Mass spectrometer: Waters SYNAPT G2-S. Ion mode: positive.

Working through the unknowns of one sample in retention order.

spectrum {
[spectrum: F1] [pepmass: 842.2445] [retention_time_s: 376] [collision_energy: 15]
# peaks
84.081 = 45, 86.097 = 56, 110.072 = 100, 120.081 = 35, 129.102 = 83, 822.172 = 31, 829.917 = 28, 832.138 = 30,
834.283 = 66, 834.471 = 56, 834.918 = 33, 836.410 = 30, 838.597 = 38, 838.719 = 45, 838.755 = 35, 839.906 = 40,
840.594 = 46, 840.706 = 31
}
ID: No annotation. The spectrum may be mixed.

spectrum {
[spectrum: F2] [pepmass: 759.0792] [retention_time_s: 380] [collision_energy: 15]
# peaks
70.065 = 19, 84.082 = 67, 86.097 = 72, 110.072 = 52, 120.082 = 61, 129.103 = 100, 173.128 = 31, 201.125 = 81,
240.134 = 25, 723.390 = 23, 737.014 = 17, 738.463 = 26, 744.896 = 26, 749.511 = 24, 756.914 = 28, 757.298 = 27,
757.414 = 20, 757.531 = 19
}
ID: No annotation. The spectrum may be mixed.

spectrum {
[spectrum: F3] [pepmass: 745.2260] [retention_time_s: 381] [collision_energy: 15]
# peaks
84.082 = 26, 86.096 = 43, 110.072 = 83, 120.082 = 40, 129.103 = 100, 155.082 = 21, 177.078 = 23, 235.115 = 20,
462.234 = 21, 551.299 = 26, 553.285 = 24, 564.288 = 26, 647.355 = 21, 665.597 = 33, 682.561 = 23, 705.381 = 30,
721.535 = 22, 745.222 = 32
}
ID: Unassigned. The spectrum may be mixed.

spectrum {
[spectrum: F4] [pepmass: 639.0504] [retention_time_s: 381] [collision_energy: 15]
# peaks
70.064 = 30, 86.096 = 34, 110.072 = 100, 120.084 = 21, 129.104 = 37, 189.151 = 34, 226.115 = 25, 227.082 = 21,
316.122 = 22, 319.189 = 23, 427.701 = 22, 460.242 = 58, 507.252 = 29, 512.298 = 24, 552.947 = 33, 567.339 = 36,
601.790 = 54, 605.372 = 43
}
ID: Unknown. The spectrum may be mixed.

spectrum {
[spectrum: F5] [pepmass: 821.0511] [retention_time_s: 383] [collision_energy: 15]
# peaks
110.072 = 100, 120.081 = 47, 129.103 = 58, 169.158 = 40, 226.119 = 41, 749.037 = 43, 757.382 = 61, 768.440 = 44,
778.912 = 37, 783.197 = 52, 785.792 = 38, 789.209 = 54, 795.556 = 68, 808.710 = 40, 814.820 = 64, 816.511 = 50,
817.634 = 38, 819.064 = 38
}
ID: Unknown. The spectrum may be mixed.

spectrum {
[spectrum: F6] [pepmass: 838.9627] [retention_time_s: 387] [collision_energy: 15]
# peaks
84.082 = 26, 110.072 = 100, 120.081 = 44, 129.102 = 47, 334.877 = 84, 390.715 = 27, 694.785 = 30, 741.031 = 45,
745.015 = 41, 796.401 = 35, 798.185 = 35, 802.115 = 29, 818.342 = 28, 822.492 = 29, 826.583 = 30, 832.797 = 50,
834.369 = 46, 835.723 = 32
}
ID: No confident match or formula. The spectrum may be mixed.

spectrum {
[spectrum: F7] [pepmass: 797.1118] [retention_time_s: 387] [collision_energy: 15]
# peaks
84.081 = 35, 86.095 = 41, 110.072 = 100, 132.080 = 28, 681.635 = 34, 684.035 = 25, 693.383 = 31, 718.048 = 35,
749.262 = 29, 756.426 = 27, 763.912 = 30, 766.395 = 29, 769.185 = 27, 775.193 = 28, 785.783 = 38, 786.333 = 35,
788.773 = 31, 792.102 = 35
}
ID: No confident match or formula. The spectrum may be mixed.

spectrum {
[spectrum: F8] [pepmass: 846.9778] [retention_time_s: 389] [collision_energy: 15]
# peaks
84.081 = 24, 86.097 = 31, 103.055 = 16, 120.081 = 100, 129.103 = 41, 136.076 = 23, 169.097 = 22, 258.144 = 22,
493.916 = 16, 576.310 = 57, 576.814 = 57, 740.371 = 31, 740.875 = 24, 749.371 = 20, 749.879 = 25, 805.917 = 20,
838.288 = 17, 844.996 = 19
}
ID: Not annotated. The spectrum may be mixed.
